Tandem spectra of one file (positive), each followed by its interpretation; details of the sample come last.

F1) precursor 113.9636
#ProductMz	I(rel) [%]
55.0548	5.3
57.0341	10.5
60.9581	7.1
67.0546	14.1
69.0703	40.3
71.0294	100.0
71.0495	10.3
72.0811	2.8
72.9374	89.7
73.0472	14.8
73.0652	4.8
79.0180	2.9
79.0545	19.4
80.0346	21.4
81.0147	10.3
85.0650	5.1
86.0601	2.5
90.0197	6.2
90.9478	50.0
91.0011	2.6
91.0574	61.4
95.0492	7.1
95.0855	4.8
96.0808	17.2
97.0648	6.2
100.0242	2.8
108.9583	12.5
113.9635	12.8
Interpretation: Probably not a sample metabolite as such: iron adduct ion, FeC2H4NO+. A better scan would help confirm this. RT = 1.8 min

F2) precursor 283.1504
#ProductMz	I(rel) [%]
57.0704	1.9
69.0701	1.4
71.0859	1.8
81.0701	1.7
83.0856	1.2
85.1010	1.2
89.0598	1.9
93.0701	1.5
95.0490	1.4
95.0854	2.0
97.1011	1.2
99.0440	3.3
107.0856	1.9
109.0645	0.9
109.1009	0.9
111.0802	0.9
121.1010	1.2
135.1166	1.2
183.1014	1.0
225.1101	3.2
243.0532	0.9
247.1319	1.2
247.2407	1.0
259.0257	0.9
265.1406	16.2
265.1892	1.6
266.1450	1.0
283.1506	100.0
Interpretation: Neutral losses: H2O to 265.1406. Ion formula probably C13H24NaO5+. A better scan would help confirm this. RT = 1.9 min

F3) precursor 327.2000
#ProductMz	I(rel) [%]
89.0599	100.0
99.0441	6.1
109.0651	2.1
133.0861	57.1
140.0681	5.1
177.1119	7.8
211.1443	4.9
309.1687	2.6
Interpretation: [M+H]+ of C14H30O8, probably heptaethylene glycol, OCCOCCOCCOCCOCCOCCOCCO. Likely class: Organooxygen compounds. RT = 1.8 min.
Candidates for C14H30O8 [M+H]+, with the chance of each: 0.77 heptaethylene glycol, OCCOCCOCCOCCOCCOCCOCCO | 0.23 none of these

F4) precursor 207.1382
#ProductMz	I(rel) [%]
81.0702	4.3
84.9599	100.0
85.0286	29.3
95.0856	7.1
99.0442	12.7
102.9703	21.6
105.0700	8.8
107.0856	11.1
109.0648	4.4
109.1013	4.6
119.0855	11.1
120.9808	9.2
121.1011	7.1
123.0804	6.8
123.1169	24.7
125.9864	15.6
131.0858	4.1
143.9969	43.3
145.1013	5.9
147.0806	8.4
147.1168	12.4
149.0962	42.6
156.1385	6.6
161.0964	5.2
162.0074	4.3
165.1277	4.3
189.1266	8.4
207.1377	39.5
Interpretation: Neutral losses: C2H4O2 to 147.1168. Composition C13H19O2+; not identified further. RT = 1.9 min

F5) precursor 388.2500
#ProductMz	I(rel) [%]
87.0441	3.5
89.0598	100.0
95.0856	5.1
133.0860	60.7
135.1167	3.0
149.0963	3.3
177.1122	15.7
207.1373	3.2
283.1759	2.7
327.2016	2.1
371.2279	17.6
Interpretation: [M+NH4]+ of C16H34O9, probably Octaethylene glycol, OCCOCCOCCOCCOCCOCCOCCOCCO. RT = 1.9 min.
Candidates for C16H34O9 [M+NH4]+, with the chance of each: 0.74 Octaethylene glycol, OCCOCCOCCOCCOCCOCCOCCOCCO | 0.26 none of these

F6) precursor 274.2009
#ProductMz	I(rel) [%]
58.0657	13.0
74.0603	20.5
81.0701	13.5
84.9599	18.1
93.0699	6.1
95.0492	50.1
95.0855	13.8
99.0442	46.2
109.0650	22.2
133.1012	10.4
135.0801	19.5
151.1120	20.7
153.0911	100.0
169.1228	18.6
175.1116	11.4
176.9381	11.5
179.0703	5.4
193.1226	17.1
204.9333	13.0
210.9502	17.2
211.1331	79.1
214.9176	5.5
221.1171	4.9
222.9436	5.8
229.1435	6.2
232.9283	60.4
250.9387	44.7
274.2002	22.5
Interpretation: Composition C14H28NO4+; not identified further. A better scan would help confirm this. RT = 1.8 min

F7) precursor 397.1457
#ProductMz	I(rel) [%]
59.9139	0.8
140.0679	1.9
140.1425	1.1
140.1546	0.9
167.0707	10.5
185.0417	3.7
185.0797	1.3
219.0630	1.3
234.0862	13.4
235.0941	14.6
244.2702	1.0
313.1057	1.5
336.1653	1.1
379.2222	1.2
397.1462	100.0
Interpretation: Neutral losses: C6H10O5 to 235.0941. [M+Na]+ of C17H26O9; a weak lead is Dihydrosyringin, COc1cc(CCCO)cc(OC)c1OC1OC(CO)C(O)C(O)C1O or something close to it. RT = 1.7 min.
Candidates for C17H26O9 [M+Na]+, with the chance of each: 0.41 Dihydrosyringin, COc1cc(CCCO)cc(OC)c1OC1OC(CO)C(O)C(O)C1O | 0.59 none of these

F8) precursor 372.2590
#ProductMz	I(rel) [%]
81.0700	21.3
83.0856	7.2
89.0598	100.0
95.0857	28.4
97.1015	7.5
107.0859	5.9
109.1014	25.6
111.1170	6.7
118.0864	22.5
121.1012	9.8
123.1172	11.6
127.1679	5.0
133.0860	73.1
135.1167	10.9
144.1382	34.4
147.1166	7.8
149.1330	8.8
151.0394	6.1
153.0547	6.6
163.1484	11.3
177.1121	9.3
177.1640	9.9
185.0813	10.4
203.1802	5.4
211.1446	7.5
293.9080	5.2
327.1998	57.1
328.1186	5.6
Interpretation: Ion formula probably C16H38NO8+. Likely class: Organooxygen compounds. A better scan would help confirm this. RT = 1.8 min

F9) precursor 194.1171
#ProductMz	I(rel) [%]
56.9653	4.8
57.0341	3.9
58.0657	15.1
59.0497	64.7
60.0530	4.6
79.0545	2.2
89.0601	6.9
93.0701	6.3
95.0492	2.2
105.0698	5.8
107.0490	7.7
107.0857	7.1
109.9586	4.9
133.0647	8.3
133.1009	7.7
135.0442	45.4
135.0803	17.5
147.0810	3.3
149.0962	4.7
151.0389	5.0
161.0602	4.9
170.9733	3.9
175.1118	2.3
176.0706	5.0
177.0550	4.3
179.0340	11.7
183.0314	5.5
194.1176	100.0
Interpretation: Neutral losses: C3H9N to 135.0442. Likely formula C11H15NO2 ([M+H]+, ion C11H16NO2+). RT = 1.7 min.
Candidates for C11H15NO2 [M+H]+, with the chance of each: 0.08 1,3-Benzodioxolylbutanamine, CCC(N)Cc1ccc2c(c1)OCO2 | 0.05 4-amino-2,2-dimethyl-3,4-dihydrochromen-7-ol, CC1(C)CC(N)c2ccc(O)cc2O1 | 0.87 none of these

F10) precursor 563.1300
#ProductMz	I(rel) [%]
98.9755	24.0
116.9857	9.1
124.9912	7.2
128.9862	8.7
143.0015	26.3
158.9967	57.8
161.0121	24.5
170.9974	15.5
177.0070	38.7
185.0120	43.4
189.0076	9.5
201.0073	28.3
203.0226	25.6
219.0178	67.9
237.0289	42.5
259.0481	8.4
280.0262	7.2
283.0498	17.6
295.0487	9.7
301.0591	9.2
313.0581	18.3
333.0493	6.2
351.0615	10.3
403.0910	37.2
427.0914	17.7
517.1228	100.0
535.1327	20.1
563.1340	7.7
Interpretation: Neutral losses: CH2O2 to 517.1228. Formula candidates: C19H33O15P2+, score 0.10. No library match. RT = 1.7 min

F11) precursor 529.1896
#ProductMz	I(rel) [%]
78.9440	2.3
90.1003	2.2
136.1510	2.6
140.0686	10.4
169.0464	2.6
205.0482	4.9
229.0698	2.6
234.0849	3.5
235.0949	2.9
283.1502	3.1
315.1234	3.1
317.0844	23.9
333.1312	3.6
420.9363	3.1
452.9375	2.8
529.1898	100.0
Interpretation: Ion formula probably C22H34NaO13+. RT = 1.8 min

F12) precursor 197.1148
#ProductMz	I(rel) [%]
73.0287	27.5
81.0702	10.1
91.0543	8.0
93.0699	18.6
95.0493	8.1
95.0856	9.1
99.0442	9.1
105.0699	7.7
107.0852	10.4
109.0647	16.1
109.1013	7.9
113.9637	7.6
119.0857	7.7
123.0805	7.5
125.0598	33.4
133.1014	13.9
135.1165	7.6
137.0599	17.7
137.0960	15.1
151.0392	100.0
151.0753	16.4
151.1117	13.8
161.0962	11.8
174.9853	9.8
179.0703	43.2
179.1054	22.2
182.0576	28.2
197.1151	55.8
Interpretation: Neutral losses: H2O to 179.1054. Ion formula probably C9H18NaO3+. The call may need more than this one scan. RT = 1.7 min

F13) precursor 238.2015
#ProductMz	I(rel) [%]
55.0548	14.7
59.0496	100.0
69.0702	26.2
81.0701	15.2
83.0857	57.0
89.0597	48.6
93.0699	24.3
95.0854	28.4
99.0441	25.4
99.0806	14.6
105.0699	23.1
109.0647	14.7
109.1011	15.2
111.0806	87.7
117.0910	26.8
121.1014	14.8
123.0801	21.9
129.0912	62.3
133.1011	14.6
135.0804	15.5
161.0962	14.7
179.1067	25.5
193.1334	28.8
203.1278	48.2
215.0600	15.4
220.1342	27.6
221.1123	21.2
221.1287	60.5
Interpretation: Likely formula C11H24O4 ([M+NH4]+, ion C11H28NO4+). A better scan would help confirm this. RT = 1.8 min

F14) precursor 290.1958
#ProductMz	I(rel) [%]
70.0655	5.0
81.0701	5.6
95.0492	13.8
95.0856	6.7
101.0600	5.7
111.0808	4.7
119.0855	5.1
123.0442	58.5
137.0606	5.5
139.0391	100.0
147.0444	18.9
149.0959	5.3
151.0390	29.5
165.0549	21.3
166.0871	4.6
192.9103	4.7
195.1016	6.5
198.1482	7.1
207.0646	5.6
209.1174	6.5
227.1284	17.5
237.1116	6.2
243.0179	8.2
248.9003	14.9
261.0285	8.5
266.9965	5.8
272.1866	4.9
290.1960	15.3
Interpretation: Ion formula probably C14H28NO5+. A better scan would help confirm this. RT = 1.8 min

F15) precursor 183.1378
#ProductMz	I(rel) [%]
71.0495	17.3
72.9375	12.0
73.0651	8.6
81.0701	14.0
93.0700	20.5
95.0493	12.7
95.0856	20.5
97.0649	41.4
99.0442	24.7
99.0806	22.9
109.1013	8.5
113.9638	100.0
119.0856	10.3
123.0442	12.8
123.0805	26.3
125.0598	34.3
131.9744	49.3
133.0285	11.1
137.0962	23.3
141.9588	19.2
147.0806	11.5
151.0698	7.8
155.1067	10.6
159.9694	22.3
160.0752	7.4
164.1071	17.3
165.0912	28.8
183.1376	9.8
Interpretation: Neutral losses: C2H4 to 155.1067, C2H6O to 137.0962. Likely formula C11H18O2 ([M+H]+, ion C11H19O2+). RT = 1.9 min

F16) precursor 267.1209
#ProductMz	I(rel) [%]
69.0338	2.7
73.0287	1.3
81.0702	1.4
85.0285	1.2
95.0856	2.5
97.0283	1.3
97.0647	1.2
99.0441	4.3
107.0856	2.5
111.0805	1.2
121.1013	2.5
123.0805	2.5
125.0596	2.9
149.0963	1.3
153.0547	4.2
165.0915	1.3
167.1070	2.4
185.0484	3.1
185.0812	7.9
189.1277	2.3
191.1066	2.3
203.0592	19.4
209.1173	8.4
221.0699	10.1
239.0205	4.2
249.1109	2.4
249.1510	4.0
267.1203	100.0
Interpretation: Neutral losses: H2O to 249.1109. Likely formula C12H20O5 ([M+Na]+, ion C12H20NaO5+). RT = 1.7 min

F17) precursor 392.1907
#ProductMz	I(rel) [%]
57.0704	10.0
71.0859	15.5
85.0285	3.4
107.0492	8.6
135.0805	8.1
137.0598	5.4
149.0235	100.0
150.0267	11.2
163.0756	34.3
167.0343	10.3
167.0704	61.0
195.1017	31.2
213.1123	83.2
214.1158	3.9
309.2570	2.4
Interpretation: [M+NH4]+ of C17H26O9; a weak lead is Dihydrosyringin, COc1cc(CCCO)cc(OC)c1OC1OC(CO)C(O)C(O)C1O or something close to it. RT = 1.8 min.
Candidates for C17H26O9 [M+NH4]+, with the chance of each: 0.34 Dihydrosyringin, COc1cc(CCCO)cc(OC)c1OC1OC(CO)C(O)C(O)C1O | 0.66 none of these

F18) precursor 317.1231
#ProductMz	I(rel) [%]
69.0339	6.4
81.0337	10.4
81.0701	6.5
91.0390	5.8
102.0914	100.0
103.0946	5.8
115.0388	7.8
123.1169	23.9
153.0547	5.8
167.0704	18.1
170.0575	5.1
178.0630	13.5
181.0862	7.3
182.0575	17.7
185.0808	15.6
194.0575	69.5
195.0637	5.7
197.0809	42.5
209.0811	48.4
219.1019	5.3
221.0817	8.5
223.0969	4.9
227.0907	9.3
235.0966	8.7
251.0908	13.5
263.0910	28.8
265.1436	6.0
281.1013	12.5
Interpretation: Neutral losses: 2 H2O to 281.1013, 3 H2O to 263.0910, C5H8O4 to 185.0808. Likely formula C14H20O8 ([M+H]+, ion C14H21O8+). RT = 1.8 min

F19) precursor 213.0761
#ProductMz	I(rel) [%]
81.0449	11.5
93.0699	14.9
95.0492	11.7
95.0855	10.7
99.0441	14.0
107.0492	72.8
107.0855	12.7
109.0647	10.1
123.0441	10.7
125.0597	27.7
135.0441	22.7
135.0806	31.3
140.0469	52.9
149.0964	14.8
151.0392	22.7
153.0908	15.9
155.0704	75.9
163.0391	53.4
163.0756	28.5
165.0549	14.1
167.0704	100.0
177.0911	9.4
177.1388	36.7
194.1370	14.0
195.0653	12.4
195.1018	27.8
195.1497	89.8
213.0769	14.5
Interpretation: Neutral losses: H2O to 195.0653, CH2O2 to 167.0704. Tentatively Danielone, COc1cc(C(=O)CO)cc(OC)c1O (C10H12O5, [M+H]+). RT = 1.7 min.
Candidates for C10H12O5 [M+H]+, with the chance of each: 0.64 Danielone, COc1cc(C(=O)CO)cc(OC)c1O | 0.36 none of these

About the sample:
Sample origin: Homo sapiens
Acquired on: Q Exactive
Sample metadata: material: anal region; method: C18 positive ESI, Q Exactive; clinical group: healthy; extract: ethanol-water (9:1)
Data set: Amerindians UrbanizationGradient
